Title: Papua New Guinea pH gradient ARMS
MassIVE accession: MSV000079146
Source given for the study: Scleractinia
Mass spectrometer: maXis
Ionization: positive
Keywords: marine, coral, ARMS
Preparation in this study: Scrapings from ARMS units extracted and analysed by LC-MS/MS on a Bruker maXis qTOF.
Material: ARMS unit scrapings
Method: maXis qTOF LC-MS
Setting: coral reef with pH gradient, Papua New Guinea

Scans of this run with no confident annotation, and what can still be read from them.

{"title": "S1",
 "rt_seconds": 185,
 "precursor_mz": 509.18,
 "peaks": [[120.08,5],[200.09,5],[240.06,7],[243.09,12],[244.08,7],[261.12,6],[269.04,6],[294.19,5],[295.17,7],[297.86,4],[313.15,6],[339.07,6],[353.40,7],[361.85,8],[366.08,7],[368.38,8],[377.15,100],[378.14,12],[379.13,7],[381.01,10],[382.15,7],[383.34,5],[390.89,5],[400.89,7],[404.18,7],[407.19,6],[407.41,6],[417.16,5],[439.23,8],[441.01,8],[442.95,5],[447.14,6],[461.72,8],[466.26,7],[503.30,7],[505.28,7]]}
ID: Tentative composition C22H29N4O10+. A better scan would help confirm this.
Candidates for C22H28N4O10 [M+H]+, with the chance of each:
- Lampteroflavin, Cc1cc2nc3c(=O)[nH]c(=O)nc-3n(CC(O)C(O)C(O)COC3OC(CO)C(O)C3O)c2cc1C 0.24
- something else 0.76

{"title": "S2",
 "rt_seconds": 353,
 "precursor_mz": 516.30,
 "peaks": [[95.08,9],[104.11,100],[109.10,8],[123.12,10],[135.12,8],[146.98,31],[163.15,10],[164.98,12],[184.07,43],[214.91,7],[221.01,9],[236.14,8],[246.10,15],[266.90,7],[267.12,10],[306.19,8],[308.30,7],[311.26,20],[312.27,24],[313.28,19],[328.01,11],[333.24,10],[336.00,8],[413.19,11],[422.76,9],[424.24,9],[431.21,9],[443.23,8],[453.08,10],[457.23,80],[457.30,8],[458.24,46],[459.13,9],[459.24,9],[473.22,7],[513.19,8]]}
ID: A weak lead: LPC 16:1, C24H48NO7P, [M+Na]+.

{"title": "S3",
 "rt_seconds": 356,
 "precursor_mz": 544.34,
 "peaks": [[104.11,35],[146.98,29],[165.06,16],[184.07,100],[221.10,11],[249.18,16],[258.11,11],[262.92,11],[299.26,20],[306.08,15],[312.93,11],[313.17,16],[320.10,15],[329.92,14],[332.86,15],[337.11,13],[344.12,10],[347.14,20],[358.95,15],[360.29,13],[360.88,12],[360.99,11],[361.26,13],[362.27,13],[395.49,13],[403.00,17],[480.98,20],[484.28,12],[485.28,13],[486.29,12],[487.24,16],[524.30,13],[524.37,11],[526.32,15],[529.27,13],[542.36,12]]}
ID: Tentative composition C28H51NO7P+. A better scan would help confirm this.

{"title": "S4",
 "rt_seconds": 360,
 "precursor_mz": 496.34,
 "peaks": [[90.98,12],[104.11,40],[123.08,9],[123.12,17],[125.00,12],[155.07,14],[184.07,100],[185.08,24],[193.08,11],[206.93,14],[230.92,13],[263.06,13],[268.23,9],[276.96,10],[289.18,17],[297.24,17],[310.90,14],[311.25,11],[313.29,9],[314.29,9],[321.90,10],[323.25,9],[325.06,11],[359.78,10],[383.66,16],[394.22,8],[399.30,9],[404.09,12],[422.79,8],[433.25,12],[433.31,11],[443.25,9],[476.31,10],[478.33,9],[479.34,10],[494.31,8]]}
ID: Tentative composition C24H51NO7P+.

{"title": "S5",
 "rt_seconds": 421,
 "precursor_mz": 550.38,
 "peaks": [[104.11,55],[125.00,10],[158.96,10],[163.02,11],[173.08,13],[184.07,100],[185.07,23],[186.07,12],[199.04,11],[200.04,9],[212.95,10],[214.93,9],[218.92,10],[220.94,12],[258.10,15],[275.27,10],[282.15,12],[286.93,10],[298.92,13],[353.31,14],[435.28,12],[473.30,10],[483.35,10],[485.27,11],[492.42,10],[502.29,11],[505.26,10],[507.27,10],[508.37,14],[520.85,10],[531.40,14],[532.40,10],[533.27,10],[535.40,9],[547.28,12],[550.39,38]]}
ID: A weak lead: LPC 20:1, C28H56NO7P, [M+H]+.

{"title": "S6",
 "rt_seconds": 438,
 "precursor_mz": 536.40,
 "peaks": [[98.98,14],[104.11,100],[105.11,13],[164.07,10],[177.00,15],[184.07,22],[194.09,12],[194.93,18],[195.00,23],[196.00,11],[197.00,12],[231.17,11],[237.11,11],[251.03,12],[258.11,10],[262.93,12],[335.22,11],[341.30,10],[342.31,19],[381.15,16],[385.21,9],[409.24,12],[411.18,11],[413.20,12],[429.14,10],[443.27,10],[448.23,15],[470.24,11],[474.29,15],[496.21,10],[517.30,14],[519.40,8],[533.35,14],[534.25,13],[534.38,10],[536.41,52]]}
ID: Tentative composition C28H59NO6P+. A better scan would help confirm this.

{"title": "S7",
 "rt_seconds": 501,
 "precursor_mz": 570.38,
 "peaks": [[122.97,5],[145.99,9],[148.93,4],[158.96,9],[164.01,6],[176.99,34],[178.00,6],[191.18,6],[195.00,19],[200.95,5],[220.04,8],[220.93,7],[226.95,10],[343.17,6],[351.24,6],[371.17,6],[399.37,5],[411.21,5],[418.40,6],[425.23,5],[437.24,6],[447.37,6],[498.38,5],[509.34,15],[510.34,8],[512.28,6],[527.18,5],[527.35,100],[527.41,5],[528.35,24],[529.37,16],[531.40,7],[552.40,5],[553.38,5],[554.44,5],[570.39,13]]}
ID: A weak lead: LPE O-24:2, C29H58NO6P, [M+Na]+. This ion alone may not settle the call.

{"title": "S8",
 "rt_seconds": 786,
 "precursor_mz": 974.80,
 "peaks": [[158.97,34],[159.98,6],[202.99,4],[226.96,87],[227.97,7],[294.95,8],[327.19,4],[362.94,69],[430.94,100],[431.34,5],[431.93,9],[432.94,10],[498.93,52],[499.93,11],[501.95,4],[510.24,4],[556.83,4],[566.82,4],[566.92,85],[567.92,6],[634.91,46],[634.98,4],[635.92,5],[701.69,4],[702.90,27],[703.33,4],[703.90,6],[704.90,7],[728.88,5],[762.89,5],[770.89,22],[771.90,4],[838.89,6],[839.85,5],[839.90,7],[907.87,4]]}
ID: Probably not a sample metabolite as such: salt cluster ion, C14H14O28Na15+. A better scan would help confirm this.
